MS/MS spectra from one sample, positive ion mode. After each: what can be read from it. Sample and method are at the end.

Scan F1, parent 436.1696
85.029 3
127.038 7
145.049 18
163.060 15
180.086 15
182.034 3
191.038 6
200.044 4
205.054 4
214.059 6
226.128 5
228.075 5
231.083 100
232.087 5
Best ion formula, uncertain: C18H27N3NaO8+. Another ion of the same compound would help confirm this. Confidence 0.73. RT 0.4 min.

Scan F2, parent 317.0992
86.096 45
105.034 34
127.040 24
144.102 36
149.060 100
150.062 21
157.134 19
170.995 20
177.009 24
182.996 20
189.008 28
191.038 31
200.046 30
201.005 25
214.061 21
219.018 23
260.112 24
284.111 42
Low-mass fragments fit 157.134 C8H17N2O+, 144.102 C7H14NO2+, 86.096 C5H12N+. RT 0.5 min.

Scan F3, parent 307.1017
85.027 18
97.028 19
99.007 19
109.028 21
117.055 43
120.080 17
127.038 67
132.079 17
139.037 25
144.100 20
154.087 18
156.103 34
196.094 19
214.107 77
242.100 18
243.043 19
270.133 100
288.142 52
Losses from the precursor: C6H12O6 to 127.038. Low-mass fragments fit 154.087 C8H12NO2+, 120.080 C8H10N+, 117.055 C5H9O3+, 99.007 C4H3O3+. RT 0.5 min.

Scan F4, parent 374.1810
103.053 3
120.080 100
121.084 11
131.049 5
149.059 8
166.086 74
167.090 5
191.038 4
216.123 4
Low-mass fragments fit 120.080 C8H10N+. RT 0.5 min.

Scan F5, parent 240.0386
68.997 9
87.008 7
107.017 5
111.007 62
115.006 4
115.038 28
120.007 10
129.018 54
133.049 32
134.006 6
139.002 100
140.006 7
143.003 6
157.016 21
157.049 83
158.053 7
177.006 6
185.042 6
Low-mass fragments fit 111.007 C5H3O3+, 87.008 C3H3O3+. RT 0.7 min.

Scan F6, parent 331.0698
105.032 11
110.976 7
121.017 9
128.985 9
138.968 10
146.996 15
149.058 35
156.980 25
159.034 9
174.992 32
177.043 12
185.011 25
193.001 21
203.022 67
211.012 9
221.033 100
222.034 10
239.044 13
Probably not a sample metabolite as such: calcium adduct ion, CaC12H19O8+. Confidence 0.59. RT 1.4 min.

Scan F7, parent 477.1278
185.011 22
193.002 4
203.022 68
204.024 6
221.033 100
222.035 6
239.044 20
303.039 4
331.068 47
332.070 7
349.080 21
Likely metal adduct ion. Confidence 0.73. RT 1.5 min.

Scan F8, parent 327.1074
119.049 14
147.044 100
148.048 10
Losses from the precursor: C6H12O6 to 147.044. [M+H]+ of C15H18O8; probably Coumaroyl Hexoside, O=C(C=Cc1ccc(O)cc1)OC1OC(CO)C(O)C(O)C1O or a near isomer. Likely class: Cinnamic acids and derivatives. Confidence 0.79. RT 2.9 min.
Chance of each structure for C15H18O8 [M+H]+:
  Coumaroyl Hexoside, O=C(C=Cc1ccc(O)cc1)OC1OC(CO)C(O)C(O)C1O 0.16
  O=C(O)C=Cc1ccc(OC2OC(CO)C(O)C(O)C2O)cc1 0.07
  O=C(C=Cc1ccccc1O)OC1OC(CO)C(O)C(O)C1O 0.04
  O=C(C=Cc1ccc(O)cc1)OCC1OC(O)C(O)C(O)C1O 0.03
  O=c1ccc2c(o1)CC(OC1OC(CO)C(O)C(O)C1O)C=C2 0.03
  none of these 0.67

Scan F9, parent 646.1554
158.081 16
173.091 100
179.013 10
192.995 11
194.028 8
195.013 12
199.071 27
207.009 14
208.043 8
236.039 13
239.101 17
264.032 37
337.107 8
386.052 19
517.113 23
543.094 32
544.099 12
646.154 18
Losses from the precursor: C5H7NO3 to 517.113. Low-mass fragments fit 173.091 C7H13N2O3+, 158.081 C7H12NO3+. RT 3.0 min.

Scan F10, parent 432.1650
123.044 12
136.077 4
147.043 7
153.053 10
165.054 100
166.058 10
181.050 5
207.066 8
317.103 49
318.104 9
Best ion formula, uncertain: C22H26NO8+. Confidence 0.81. RT 3.3 min.

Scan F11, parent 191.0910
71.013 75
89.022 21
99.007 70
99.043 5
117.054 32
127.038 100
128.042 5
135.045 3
[M+H]+ of C8H14O5, probably CCOC(=O)CC(O)C(=O)OCC. Likely class: Hydroxy acids and derivatives. Confidence 0.82. RT 3.4 min.
Chance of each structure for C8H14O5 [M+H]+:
  CCOC(=O)CC(O)C(=O)OCC 0.82
  none of these 0.18

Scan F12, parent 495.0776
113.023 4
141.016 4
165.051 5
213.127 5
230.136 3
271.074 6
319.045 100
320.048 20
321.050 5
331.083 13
Losses from the precursor: C6H8O6 to 319.045. [M+H]+ of C21H18O14; a weak lead is Myricetin 3-glucuronide, O=C(O)C1OC(Oc2c(-c3cc(O)c(O)c(O)c3)oc3cc(O)cc(O)c3c2=O)C(O)C(O)C1O or something close to it. Likely class: Flavonoids. Confidence 0.52. RT 3.5 min.
Chance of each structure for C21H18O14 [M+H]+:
  Myricetin 3-glucuronide, O=C(O)C1OC(Oc2c(-c3cc(O)c(O)c(O)c3)oc3cc(O)cc(O)c3c2=O)C(O)C(O)C1O 0.13
  none of these 0.87

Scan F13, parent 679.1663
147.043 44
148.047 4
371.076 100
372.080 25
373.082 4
[M+H]+ of C34H30O15; a weak lead is 3,4,5-tricaffeoylquinic acid, O=C(C=Cc1ccc(O)c(O)c1)OC1CC(O)(C(=O)O)CC(OC(=O)C=Cc2ccc(O)c(O)c2)C1OC(=O)C=Cc1ccc(O)c(O)c1 or something close to it. Another ion of the same compound would help confirm this. Confidence 0.66. RT 4.6 min.

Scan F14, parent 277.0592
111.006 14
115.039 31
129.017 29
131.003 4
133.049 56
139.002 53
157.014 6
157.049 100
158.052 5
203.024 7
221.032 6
Low-mass fragments fit 115.039 C5H7O3+. Tentative formulas, best first: C8H13N4O5S+, score 0.17. RT 4.8 min.

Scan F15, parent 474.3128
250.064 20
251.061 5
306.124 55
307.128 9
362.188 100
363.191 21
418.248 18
Losses from the precursor: C4H8 to 418.248. Best ion formula, uncertain: C28H45NO3P+. Likely class: Benzene and substituted derivatives. Confidence 0.72. RT 9.1 min.
Chance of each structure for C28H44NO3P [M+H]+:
  CC(C)(C)c1ccc(OP(N)(=O)Oc2ccc(C(C)(C)C)cc2C(C)(C)C)c(C(C)(C)C)c1 (in silico) 0.18
  none of these 0.82

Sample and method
Source given for the study: food metagenome
Acquired on: maXis
Sample: extract: ethanol-water; material: beverage; method: C18 reverse phase, positive ESI, maXis Impact HD
Title: GFOP - Food - Plate1-26;28
Accession: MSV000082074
